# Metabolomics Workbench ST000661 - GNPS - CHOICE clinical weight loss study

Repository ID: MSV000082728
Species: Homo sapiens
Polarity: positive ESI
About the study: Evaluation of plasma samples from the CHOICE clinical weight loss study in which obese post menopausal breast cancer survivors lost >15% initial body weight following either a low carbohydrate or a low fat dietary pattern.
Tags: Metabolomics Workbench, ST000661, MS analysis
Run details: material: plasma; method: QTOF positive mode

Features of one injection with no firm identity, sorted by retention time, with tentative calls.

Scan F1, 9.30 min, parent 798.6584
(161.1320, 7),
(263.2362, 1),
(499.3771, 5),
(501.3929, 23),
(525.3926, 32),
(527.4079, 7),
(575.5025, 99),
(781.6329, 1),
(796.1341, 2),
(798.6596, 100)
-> Assigned ions: 575.5025 C37H67O4+, 525.3926 C34H53O4+, 501.3929 C32H53O4+. Best ion formula, uncertain: C50H88NO6+.

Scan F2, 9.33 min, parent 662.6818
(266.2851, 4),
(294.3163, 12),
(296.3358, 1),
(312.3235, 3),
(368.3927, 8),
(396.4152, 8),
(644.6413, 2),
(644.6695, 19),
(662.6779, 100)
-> Fragments: 644.6695 C44H86NO+, 294.3163 C20H40N+. Likely the lipid Cer 44:0;O2 (C44H89NO3, [M+H-H2O]+). Estimated probability 0.84.

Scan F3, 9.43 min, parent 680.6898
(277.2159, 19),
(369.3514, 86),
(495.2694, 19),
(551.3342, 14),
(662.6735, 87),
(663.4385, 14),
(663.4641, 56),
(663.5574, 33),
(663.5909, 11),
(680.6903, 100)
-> Ion formula C44H90NO3+; adduct and structure open. This scan alone may not settle the call.

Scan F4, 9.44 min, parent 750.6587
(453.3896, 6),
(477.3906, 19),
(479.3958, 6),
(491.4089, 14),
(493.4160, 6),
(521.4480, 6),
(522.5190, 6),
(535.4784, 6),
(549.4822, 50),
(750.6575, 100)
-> Ion formula C46H88NO6+; adduct and structure open. This scan alone may not settle the call.

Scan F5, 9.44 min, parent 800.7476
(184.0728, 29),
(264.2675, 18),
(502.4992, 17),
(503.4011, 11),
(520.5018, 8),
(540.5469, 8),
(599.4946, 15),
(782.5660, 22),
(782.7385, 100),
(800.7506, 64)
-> Losses from the precursor: H2O to 782.7385. C52H98NO4+; most likely C52H97NO4 as [M+H]+. No structure assigned. This scan alone may not settle the call. Estimated probability 0.84.
Possible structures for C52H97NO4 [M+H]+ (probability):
14% CCCCCC=CCC=CCCCCCCCC(=O)OCC(NC(=O)CCCCCCCCCCCCCCC)C(O)C=CCCCCCCCCCCCCC (in silico)
86% not listed

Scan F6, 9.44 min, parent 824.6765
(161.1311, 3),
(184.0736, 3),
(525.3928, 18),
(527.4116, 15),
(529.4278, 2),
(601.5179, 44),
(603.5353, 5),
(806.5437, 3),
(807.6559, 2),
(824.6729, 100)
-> Fragment formulas: 603.5353 C39H71O4+, 601.5179 C39H69O4+, 527.4116 C34H55O4+, 525.3928 C34H53O4+. Best ion formula, uncertain: C52H90NO6+.

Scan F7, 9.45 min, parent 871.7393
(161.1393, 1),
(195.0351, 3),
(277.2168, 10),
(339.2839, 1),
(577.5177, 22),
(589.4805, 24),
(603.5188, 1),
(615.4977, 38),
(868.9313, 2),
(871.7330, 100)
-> Fragments: 615.4977 C39H67O5+, 589.4805 C37H65O5+, 577.5177 C37H69O4+, 277.2168 C18H29O2+. Best ion formula, uncertain: C55H99O7+.

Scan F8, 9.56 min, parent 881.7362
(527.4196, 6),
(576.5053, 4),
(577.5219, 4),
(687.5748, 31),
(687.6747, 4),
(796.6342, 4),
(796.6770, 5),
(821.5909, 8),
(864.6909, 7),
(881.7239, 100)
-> Best ion formula, uncertain: C55H97N2O6+. This ion alone may not settle the call.

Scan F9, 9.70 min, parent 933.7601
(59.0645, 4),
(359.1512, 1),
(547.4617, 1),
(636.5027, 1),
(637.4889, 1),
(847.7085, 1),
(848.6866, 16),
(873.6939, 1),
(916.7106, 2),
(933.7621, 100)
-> Best ion formula, uncertain: C59H101N2O6+. This ion alone may not settle the call. Estimated probability 0.72.

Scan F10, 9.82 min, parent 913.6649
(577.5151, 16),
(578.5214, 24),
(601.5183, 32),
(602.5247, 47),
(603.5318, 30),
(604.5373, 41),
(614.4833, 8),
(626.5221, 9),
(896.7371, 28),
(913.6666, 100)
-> Best ion formula, uncertain: C57H94KO6+.

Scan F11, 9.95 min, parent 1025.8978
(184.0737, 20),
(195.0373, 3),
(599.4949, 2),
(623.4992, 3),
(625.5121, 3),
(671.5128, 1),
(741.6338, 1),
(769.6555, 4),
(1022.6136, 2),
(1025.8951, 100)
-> Assigned ions: 769.6555 C45H90N2O5P+, 671.5128 C37H72N2O6P+, 184.0737 C5H15NO4P+. [M]+ of C61H122N2O7P; a weak lead is CCCCCCCCCCCCCC=CC(OC(=O)CCCCCCCCCCCCC)C(COP(=O)(O)OCC[N+](C)(C)C)NC(=O)CCCCCCCCCCCCCCCCCCCCCCC or something close to it. Class: Organonitrogen compounds. Estimated probability 0.51.

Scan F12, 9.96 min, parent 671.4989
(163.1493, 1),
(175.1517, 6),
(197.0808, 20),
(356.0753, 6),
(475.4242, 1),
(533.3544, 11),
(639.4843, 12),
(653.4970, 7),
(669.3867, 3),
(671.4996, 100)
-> Fragments: 475.4242 C30H55N2O2+, 197.0808 C10H13O4+. Best ion formula, uncertain: C40H67N2O6+.

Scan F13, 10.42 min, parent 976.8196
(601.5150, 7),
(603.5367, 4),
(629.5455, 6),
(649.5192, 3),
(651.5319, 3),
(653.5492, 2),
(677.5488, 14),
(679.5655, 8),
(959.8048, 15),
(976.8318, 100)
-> Ion formula C63H108NO6+; adduct and structure open. Class: Glycerolipids. What was isolated is the M+2 isotope of that ion. Estimated probability 0.90.

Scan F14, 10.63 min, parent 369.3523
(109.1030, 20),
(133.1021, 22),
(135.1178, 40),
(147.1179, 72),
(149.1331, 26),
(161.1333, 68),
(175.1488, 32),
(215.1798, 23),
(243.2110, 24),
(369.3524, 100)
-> Assigned ions: 243.2110 C18H27+, 175.1488 C13H19+, 161.1333 C12H17+, 149.1331 C11H17+. Ion formula C27H45+; adduct and structure open. Class: Steroids and steroid derivatives. Estimated probability 1.00.

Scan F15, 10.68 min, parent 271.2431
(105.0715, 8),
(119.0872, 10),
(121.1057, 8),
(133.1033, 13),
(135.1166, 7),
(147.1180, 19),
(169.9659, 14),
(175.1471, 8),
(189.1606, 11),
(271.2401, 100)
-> By mass alone: 135.1166 C10H15+.

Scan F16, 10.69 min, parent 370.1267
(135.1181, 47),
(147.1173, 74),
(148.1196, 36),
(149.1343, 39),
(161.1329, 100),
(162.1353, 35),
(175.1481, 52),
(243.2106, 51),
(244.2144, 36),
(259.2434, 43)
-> By mass alone: 161.1329 C12H17+, 147.1173 C11H15+.

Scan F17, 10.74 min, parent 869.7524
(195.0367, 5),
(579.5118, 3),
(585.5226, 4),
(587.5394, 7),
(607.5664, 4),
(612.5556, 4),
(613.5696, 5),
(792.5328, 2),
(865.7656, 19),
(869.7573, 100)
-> Ion formula C54H102NaO6+; adduct and structure open. This ion alone may not settle the call.

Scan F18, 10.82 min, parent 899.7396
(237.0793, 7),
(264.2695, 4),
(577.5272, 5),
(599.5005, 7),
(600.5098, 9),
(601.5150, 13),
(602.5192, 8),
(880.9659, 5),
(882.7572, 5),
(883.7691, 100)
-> Best ion formula, uncertain: C55H104KO6+. This ion alone may not settle the call.

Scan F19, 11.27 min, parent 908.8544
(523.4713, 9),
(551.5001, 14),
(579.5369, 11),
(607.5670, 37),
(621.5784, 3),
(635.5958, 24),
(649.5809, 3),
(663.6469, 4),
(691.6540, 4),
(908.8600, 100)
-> Best ion formula, uncertain: C57H112NO6+.

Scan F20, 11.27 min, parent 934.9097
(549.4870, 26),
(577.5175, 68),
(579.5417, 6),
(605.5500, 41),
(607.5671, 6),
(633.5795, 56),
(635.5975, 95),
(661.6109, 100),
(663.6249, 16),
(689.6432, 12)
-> Main product ions: 635.5975 C41H79O4+, 607.5671 C39H75O4+. Best ion formula, uncertain: C60H120NO5+.

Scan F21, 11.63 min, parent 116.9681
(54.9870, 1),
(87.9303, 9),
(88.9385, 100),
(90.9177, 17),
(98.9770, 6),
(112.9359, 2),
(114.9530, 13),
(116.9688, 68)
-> Reads as inorganic or metal-containing ion. Estimated probability 0.80.

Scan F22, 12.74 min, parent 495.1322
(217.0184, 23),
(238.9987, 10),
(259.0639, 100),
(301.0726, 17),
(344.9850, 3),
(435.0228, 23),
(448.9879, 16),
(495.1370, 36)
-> Ranked ion formulas (unconfirmed): C23H27O10S+ (68% of fragment height).

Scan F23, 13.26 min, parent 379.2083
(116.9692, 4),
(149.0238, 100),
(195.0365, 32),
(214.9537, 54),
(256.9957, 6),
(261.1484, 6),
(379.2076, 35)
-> Main product ions: 261.1484 C16H21O3+, 149.0238 C8H5O3+. Best ion formula, uncertain: C21H31O6+. Estimated probability 0.59.

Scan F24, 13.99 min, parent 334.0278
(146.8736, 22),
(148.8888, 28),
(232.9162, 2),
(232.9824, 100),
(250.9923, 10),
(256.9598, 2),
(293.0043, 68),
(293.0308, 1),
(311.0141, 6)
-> Reads as inorganic or metal-containing ion. Estimated probability 0.80.
